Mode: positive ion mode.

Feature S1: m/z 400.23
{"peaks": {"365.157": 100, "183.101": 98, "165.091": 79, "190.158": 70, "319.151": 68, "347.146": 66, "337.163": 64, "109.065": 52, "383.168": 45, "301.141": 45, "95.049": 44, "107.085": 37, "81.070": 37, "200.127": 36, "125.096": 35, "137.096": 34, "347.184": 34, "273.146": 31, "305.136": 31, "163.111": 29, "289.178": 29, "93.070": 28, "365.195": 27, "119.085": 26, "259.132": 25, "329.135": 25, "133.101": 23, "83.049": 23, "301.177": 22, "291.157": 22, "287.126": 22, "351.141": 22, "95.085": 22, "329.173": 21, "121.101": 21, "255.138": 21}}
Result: Fragments with one fitting formula: 165.091 C10H13O2+, 163.111 C11H15O+, 137.096 C9H13O+, 133.101 C10H13+, 125.096 C8H13O+, 121.101 C9H13+, 119.085 C9H11+, 109.065 C7H9O+, 107.085 C8H11+, 95.085 C7H11+, 95.049 C6H7O+, 93.070 C7H9+, 83.049 C5H7O+, 81.070 C6H9+. Elutes at 6.2 min.

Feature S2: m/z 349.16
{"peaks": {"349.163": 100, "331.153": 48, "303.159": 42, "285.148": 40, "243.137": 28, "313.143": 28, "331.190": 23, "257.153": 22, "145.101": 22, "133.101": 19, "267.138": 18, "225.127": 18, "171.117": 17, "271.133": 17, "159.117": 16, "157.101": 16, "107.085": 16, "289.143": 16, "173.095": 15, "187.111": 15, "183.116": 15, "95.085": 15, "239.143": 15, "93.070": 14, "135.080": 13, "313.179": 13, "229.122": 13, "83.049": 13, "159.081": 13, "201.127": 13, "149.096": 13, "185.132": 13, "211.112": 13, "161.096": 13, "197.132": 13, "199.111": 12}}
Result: Reads as calcium adduct ion (CaC14H31NO4S+). Elutes at 6.2 min.

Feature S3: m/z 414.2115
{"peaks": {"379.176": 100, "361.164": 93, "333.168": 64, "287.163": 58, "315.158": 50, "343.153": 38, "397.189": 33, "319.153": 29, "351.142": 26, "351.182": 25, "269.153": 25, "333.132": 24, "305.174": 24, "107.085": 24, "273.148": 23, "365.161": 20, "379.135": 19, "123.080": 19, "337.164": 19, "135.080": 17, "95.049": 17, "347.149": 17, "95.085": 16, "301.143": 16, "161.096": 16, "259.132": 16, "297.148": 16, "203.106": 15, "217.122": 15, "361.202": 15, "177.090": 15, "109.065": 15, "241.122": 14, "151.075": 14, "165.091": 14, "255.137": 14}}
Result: Fragments with one fitting formula: 135.080 C9H11O+, 123.080 C8H11O+, 109.065 C7H9O+, 107.085 C8H11+, 95.085 C7H11+, 95.049 C6H7O+. Elutes at 6.3 min.

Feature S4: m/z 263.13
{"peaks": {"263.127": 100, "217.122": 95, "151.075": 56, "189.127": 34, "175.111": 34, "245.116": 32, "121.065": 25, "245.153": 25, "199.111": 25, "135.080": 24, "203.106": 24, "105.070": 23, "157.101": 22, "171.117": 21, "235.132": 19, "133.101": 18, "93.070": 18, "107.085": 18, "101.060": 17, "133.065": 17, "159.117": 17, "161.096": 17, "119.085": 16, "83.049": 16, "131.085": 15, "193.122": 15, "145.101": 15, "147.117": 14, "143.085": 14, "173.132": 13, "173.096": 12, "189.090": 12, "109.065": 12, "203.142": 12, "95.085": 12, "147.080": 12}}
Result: Fragments with one fitting formula: 173.132 C13H17+, 171.117 C13H15+, 159.117 C12H15+, 157.101 C12H13+, 147.117 C11H15+, 143.085 C11H11+, 133.101 C10H13+, 131.085 C10H11+, 119.085 C9H11+, 107.085 C8H11+, 105.070 C8H9+, 101.060 C5H9O2+, 95.085 C7H11+, 93.070 C7H9+, 83.049 C5H7O+. Elutes at 6.3 min.

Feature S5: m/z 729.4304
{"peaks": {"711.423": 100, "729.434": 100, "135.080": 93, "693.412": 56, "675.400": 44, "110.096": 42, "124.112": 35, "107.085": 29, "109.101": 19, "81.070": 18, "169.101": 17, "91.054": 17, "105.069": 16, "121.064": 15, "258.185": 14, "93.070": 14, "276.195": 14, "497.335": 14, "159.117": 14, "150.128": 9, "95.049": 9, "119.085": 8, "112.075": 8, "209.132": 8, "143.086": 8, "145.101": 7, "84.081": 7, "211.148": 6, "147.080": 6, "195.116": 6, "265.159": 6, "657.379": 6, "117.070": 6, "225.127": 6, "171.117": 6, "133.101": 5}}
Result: Fragments with one fitting formula: 171.117 C13H15+, 169.101 C13H13+, 159.117 C12H15+, 150.128 C10H16N+, 143.086 C11H11+, 135.080 C9H11O+, 133.101 C10H13+, 124.112 C8H14N+, 121.064 C8H9O+, 119.085 C9H11+, 117.070 C9H9+, 112.075 C6H10NO+, 110.096 C7H12N+, 109.101 C8H13+, 107.085 C8H11+, 105.069 C8H9+, 95.049 C6H7O+, 93.070 C7H9+, 91.054 C7H7+, 84.081 C5H10N+, 81.070 C6H9+. Elutes at 6.3 min.

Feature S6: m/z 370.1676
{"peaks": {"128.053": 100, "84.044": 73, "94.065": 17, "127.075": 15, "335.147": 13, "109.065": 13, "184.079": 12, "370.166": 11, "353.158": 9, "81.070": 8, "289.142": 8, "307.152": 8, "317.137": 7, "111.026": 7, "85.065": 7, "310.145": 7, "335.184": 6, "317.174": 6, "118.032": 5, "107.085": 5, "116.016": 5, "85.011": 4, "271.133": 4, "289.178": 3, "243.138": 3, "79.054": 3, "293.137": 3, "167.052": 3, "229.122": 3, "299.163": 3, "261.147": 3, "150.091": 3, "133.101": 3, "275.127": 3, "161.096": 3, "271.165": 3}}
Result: Fragments with one fitting formula: 127.075 C7H11O2+, 109.065 C7H9O+, 94.065 C6H8N+, 85.065 C5H9O+, 84.044 C4H6NO+, 81.070 C6H9+. Elutes at 6.3 min.

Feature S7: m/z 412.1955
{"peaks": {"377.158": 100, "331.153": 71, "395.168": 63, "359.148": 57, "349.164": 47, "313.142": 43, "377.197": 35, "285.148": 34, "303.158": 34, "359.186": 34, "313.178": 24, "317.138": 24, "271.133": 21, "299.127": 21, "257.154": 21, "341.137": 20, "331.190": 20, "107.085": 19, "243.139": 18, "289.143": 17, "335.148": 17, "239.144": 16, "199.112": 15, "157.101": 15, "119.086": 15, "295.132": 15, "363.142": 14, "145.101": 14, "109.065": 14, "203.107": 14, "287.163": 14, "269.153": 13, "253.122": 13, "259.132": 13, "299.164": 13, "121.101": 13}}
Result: Fragments with one fitting formula: 157.101 C12H13+, 121.101 C9H13+, 119.086 C9H11+, 109.065 C7H9O+, 107.085 C8H11+. Elutes at 6.3 min.

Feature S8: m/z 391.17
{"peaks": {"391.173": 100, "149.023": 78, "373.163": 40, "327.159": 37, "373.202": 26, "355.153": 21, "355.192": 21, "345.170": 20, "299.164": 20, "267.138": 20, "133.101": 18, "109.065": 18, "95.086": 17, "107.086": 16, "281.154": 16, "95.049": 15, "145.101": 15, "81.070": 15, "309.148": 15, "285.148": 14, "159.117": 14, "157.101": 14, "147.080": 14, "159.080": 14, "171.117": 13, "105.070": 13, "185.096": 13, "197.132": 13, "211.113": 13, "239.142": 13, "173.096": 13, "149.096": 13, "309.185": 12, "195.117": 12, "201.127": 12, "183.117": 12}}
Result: Reads as calcium adduct ion (CaC16H33NO5S+). Elutes at 6.3 min.

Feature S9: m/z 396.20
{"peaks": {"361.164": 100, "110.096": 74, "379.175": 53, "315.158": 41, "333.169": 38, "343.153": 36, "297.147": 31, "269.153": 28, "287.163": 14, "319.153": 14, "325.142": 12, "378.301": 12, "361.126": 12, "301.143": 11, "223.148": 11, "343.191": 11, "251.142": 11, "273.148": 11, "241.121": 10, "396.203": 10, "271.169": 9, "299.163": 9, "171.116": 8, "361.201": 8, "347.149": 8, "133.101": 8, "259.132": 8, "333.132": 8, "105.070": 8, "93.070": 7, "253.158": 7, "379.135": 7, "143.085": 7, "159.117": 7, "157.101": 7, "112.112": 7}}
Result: Fragments with one fitting formula: 171.116 C13H15+, 159.117 C12H15+, 157.101 C12H13+, 143.085 C11H11+, 133.101 C10H13+, 112.112 C7H14N+, 110.096 C7H12N+, 105.070 C8H9+, 93.070 C7H9+. Elutes at 6.4 min.

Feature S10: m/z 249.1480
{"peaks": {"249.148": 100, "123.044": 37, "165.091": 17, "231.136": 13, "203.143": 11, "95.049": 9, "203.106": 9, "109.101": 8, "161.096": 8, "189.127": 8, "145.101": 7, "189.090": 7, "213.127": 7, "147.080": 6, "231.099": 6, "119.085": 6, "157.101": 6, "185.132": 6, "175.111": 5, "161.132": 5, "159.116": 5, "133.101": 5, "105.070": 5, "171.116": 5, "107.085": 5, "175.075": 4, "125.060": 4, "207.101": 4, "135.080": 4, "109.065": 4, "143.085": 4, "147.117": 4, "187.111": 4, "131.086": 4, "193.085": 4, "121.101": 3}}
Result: Fragments with one fitting formula: 171.116 C13H15+, 165.091 C10H13O2+, 161.132 C12H17+, 159.116 C12H15+, 157.101 C12H13+, 147.117 C11H15+, 143.085 C11H11+, 135.080 C9H11O+, 133.101 C10H13+, 131.086 C10H11+, 125.060 C7H9O2+, 123.044 C7H7O2+, 121.101 C9H13+, 119.085 C9H11+, 109.101 C8H13+, 109.065 C7H9O+, 107.085 C8H11+, 105.070 C8H9+, 95.049 C6H7O+. Elutes at 6.4 min.

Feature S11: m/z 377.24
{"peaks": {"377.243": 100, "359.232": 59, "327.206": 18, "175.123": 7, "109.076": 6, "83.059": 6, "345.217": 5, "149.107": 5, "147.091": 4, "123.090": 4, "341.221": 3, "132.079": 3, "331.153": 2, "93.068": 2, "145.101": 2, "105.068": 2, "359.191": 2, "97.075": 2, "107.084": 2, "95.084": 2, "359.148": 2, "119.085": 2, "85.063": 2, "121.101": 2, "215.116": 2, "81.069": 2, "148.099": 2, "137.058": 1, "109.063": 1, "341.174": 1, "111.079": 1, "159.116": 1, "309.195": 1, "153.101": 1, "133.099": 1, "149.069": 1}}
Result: Fragments with one fitting formula: 149.107 C9H13N2+, 147.091 C9H11N2+, 109.076 C6H9N2+. Elutes at 6.4 min.

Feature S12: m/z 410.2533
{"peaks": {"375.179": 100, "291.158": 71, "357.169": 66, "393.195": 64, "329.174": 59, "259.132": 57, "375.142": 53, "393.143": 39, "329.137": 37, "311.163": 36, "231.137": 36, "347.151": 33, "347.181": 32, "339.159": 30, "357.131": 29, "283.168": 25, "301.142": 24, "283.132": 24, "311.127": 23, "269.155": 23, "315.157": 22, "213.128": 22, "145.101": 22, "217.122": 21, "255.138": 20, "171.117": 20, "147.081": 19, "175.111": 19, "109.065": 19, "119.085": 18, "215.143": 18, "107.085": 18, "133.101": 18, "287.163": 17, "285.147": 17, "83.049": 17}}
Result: Fragments with one fitting formula: 171.117 C13H15+, 133.101 C10H13+, 119.085 C9H11+, 109.065 C7H9O+, 107.085 C8H11+, 83.049 C5H7O+. Elutes at 6.4 min.

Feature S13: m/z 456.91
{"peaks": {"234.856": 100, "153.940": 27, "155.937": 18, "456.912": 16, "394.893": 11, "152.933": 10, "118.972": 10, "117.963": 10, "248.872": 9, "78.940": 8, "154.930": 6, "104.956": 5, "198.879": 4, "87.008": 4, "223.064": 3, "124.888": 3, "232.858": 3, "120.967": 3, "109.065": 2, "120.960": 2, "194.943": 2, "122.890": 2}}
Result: Reads as inorganic or metal-containing ion. Elutes at 6.4 min.

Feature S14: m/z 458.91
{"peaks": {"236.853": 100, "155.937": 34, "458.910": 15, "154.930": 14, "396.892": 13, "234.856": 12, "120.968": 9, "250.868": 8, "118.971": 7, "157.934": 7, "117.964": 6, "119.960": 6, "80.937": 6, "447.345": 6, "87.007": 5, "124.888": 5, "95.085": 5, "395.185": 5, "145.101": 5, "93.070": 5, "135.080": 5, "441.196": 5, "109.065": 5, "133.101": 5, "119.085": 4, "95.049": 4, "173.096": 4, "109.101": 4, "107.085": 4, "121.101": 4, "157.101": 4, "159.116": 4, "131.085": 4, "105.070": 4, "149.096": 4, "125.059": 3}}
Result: Reads as inorganic or metal-containing ion. Elutes at 6.5 min.

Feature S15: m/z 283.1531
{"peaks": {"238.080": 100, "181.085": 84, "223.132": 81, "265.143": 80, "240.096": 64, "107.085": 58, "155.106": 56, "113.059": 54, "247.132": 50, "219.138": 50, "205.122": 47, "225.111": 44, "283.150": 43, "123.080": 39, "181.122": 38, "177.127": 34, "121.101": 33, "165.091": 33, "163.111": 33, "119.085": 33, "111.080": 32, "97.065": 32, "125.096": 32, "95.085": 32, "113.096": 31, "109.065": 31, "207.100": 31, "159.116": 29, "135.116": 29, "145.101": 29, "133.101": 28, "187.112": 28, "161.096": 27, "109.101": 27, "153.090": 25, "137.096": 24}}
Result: Fragments with one fitting formula: 165.091 C10H13O2+, 163.111 C11H15O+, 159.116 C12H15+, 155.106 C9H15O2+, 137.096 C9H13O+, 135.116 C10H15+, 133.101 C10H13+, 125.096 C8H13O+, 123.080 C8H11O+, 121.101 C9H13+, 119.085 C9H11+, 113.096 C7H13O+, 113.059 C6H9O2+, 111.080 C7H11O+, 109.101 C8H13+, 109.065 C7H9O+, 107.085 C8H11+, 97.065 C6H9O+, 95.085 C7H11+. Elutes at 6.5 min.

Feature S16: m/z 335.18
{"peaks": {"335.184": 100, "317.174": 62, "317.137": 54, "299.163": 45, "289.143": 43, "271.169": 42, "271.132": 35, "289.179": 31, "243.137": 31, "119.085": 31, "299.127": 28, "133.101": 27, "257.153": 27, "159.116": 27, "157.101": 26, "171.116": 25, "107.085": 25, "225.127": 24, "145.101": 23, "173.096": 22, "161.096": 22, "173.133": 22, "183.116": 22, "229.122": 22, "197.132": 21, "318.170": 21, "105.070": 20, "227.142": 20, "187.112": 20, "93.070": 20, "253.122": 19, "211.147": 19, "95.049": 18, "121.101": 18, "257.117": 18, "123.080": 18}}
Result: Reads as calcium adduct ion (CaC14H33NO3S+). Elutes at 6.5 min.
